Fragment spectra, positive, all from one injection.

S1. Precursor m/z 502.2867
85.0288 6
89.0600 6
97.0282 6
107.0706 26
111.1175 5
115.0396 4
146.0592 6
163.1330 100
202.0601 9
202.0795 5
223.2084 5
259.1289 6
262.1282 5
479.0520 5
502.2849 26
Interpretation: Best ion formula, uncertain: C21H44NO12+. RT = 130 s.
Annotated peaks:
- 502.2849: precursor
- 262.1282: C11H20NO6+
- 163.1330: C8H19O3+
- 115.0396: C5H7O3+
- 111.1175: C8H15+
- 107.0706: C4H11O3+
- 97.0282: C5H5O2+
- 89.0600: C4H9O2+
- 85.0288: C4H5O2+

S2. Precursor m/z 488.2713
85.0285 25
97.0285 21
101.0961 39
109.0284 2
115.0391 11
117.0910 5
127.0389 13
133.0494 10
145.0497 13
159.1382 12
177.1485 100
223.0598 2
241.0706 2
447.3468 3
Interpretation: Best ion formula, uncertain: C20H42NO12+. RT = 137 s.
Annotated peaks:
- 177.1485: C9H21O3+
- 159.1382: C9H19O2+
- 145.0497: C6H9O4+
- 133.0494: C5H9O4+
- 127.0389: C6H7O3+
- 117.0910: C6H13O2+
- 115.0391: C5H7O3+
- 101.0961: C6H13O+
- 97.0285: C5H5O2+
- 85.0285: C4H5O2+

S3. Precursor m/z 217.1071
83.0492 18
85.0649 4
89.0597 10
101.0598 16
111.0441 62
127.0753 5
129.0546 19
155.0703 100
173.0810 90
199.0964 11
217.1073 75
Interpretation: Tentatively Lactone G (AA-DEG), O=C1CCCCC(=O)OCCOCCO1 (C10H16O5, [M+H]+). RT = 139 s.
Structure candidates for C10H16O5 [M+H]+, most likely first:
- Lactone G (AA-DEG), O=C1CCCCC(=O)OCCOCCO1, p=0.62
- something else, p=0.38
Annotated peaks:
- 217.1073: precursor
- 199.0964: C10H15O4+ (loss of H2O)
- 173.0810: C8H13O4+ (loss of C2H4O)
- 155.0703: C8H11O3+ (loss of C2H6O2)
- 129.0546: C6H9O3+ (loss of C4H8O2)
- 127.0753: C7H11O2+ (loss of C3H6O3)
- 111.0441: C6H7O2+
- 101.0598: C5H9O2+
- 89.0597: C4H9O2+
- 83.0492: C5H7O+

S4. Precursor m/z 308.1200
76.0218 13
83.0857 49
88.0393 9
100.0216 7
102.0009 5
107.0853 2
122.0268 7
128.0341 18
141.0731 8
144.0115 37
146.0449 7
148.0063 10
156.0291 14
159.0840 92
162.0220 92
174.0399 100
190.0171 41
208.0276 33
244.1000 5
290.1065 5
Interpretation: Small ions: 128.0341 C5H6NO3+, 88.0393 C3H6NO2+, 83.0857 C6H11+. RT = 140 s

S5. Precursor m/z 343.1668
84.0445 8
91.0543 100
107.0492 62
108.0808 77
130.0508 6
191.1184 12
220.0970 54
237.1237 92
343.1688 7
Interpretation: C19H23N2O4+; most likely C19H22N2O4 as [M+H]+. No structure assigned. Class: Carboxylic acids and derivatives. RT = 141 s.
Structure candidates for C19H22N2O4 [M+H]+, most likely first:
- O=C(CCC(NCc1ccccc1O)C(=O)O)NCc1ccccc1 (in silico), p=0.13
- something else, p=0.87
Annotated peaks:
- 343.1688: precursor
- 237.1237: C12H17N2O3+
- 220.0970: C12H14NO3+
- 191.1184: C11H15N2O+
- 130.0508: C5H8NO3+
- 108.0808: C7H10N+
- 107.0492: C7H7O+
- 91.0543: C7H7+
- 84.0445: C4H6NO+

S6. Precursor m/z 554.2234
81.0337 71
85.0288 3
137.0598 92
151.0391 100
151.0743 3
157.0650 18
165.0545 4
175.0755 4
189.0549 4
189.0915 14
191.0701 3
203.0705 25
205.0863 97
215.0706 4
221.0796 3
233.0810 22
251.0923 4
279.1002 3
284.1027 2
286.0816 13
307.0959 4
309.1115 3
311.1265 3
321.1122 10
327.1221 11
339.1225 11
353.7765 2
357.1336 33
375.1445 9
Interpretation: Tentatively COc1cc(C2OCC(C(=O)c3ccc(OC4OC(CO)C(O)C(O)C4O)c(OC)c3)C2CO)ccc1O or a related isomer (C26H32O12, [M+NH4]+). Class: Lignan glycosides. RT = 141 s.
Structure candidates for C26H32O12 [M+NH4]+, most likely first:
- 1-Hydroxypinoresinol 1-O-glucoside, COc1cc(C2OCC3(OC4OC(CO)C(O)C(O)C4O)C(c4ccc(O)c(OC)c4)OCC23)ccc1O, p=0.28
- COc1cc(C2OCC(C(=O)c3ccc(OC4OC(CO)C(O)C(O)C4O)c(OC)c3)C2CO)ccc1O, p=0.10
- 4beta-[(beta-glucopyranosyl)hydroxy]-pinoresinol, COc1cc(C2OC(OC3OC(CO)C(O)C(O)C3O)C3C(c4ccc(O)c(OC)c4)OCC23)ccc1O, p=0.04
- COc1cc(C(=O)C2COC(c3ccc(OC4OC(CO)C(O)C(O)C4O)c(OC)c3)C2CO)ccc1O, p=0.04
- something else, p=0.54
Annotated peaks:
- 375.1445: C20H23O7+
- 357.1336: C20H21O6+
- 327.1221: C19H19O5+
- 233.0810: C13H13O4+
- 215.0706: C13H11O3+
- 205.0863: C12H13O3+
- 203.0705: C12H11O3+
- 189.0915: C12H13O2+
- 189.0549: C11H9O3+
- 157.0650: C11H9O+
- 151.0391: C8H7O3+
- 137.0598: C8H9O2+
- 81.0337: C5H5O+

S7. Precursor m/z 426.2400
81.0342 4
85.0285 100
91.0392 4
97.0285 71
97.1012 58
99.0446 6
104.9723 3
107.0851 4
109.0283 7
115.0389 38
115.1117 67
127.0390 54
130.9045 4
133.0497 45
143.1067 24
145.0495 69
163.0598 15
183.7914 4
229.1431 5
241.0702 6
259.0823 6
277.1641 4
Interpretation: Small ions: 143.1067 C8H15O2+, 127.0390 C6H7O3+, 115.1117 C7H15O+, 115.0389 C5H7O3+, 99.0446 C5H7O2+, 97.1012 C7H13+, 97.0285 C5H5O2+, 85.0285 C4H5O2+. Candidate ion formulas, none certain: C22H37NO5P+ (score 0.39, explains 90%); C24H32N3O4+ (score 0.23, explains 86%). RT = 145 s

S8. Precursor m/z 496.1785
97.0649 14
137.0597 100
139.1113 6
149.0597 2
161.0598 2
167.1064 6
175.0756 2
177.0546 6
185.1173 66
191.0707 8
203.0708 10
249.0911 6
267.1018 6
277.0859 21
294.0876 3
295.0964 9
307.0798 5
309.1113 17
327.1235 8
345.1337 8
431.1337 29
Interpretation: Small ions: 97.0649 C6H9O+. Candidate ion formulas, none certain: C27H30NO6S+ (score 0.15, explains 92%); C21H31NNaO11+ (score 0.12, explains 92%). RT = 145 s

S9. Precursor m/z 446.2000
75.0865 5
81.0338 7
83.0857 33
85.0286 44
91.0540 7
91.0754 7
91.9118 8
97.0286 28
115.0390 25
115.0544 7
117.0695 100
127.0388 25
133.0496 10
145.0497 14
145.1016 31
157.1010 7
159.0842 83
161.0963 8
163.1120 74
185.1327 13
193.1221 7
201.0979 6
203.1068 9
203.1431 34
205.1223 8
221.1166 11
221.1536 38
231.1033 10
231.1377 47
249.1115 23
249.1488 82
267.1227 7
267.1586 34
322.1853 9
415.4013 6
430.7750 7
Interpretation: Candidate ion formulas, none certain: C24H32NO5S+ (score 0.80, explains 100%). Assuming C24H32NO5S+: assigned ions: 322.1853 C18H28NO2S+, 267.1586 C15H23O4+, 267.1227 C14H19O5+, 249.1488 C15H21O3+, 249.1115 C14H17O4+, 231.1377 C15H19O2+, 221.1536 C14H21O2+, 221.1166 C13H17O3+, 205.1223 C13H17O2+, 203.1431 C14H19O+, 203.1068 C13H15O2+, 193.1221 C12H17O2+, 185.1327 C14H17+, 163.1120 C11H15O+, 161.0963 C11H13O+, 159.0842 C8H15OS+, 157.1010 C12H13+, 145.1016 C11H13+, 145.0497 C6H9O4+, 133.0496 C5H9O4+, 127.0388 C6H7O3+, 117.0695 C9H9+, 115.0544 C9H7+, 115.0390 C5H7O3+, 97.0286 C5H5O2+, 91.0754 C4H11O2+, 91.0540 C7H7+, 85.0286 C4H5O2+, 83.0857 C6H11+, 81.0338 C5H5O+. RT = 148 s

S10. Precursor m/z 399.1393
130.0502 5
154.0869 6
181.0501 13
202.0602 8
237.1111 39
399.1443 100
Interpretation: Small ions: 154.0869 C8H12NO2+, 130.0502 C5H8NO3+. RT = 149 s

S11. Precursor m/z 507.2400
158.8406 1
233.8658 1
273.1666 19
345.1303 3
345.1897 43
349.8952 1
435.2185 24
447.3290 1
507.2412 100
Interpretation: Candidate ion formulas, none certain: C25H40NaO7S+ (score 0.12, explains 79%). RT = 151 s

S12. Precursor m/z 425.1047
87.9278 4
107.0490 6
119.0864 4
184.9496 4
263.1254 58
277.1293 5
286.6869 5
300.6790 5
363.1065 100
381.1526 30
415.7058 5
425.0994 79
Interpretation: Candidate ion formulas, none certain: C17H22NaO11+ (score 0.14, explains 55%). RT = 152 s

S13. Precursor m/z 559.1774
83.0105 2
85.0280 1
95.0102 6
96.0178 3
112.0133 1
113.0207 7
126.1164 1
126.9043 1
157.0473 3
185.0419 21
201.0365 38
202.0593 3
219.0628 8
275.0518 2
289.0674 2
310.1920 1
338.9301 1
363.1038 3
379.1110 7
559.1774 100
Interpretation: C26H32NaO12+; most likely C26H32O12 as [M+Na]+. No structure assigned. RT = 153 s.
Structure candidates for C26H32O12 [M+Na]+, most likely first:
- 1-Hydroxypinoresinol 1-O-glucoside, COc1cc(C2OCC3(OC4OC(CO)C(O)C(O)C4O)C(c4ccc(O)c(OC)c4)OCC23)ccc1O, p=0.08
- COc1cc(C(=O)C(CO)Oc2ccc(C=CCOC3OC(CO)C(O)C(O)C3O)cc2OC)ccc1O (in silico), p=0.08
- something else, p=0.84
Annotated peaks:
- 559.1774: precursor
- 363.1038: C16H20NaO8+
- 289.0674: C13H14NaO6+
- 275.0518: C12H12NaO6+
- 219.0628: C10H12NaO4+
- 201.0365: C6H10NaO6+
- 185.0419: C6H10NaO5+
- 157.0473: C5H10NaO4+
- 113.0207: C3H6NaO3+
- 95.0102: C3H4NaO2+
- 83.0105: C2H4NaO2+

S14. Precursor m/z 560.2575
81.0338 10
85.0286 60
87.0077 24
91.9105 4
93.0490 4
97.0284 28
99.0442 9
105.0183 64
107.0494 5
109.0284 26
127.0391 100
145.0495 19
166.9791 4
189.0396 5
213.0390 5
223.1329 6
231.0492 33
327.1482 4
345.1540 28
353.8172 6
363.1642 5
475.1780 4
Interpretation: Small ions: 127.0391 C6H7O3+, 109.0284 C6H5O2+, 107.0494 C7H7O+, 105.0183 C3H5O4+, 99.0442 C5H7O2+, 97.0284 C5H5O2+, 87.0077 C3H3O3+, 85.0286 C4H5O2+, 81.0338 C5H5O+. RT = 155 s

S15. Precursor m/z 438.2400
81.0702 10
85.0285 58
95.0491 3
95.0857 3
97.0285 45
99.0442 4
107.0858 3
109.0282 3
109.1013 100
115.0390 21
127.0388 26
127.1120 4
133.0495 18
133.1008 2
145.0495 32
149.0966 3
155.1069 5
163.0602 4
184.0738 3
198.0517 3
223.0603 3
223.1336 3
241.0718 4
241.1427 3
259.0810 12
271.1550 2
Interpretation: Small ions: 115.0390 C5H7O3+, 109.1013 C8H13+, 97.0285 C5H5O2+, 85.0285 C4H5O2+, 81.0702 C6H9+. Candidate ion formulas, none certain: C25H32N3O4+ (score 0.33, explains 89%); C23H37NO5P+ (score 0.12, explains 92%). RT = 157 s

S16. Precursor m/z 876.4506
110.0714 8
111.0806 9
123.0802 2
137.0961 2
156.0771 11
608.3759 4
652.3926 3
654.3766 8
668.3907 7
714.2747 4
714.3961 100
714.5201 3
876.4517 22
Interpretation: Mass differences fit C6H10O5 to 714.3961. Small ions: 111.0806 C7H11O+. RT = 158 s

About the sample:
Species: Cucumis melo
Instrument: q-exactive
Study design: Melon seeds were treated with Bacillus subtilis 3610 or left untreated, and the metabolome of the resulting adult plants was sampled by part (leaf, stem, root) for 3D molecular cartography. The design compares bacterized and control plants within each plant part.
Time: 45 days plant
Treatment: untreated seeds (control)
Material: root
Data set: Bacterized plants 2 - control and 3610
Repository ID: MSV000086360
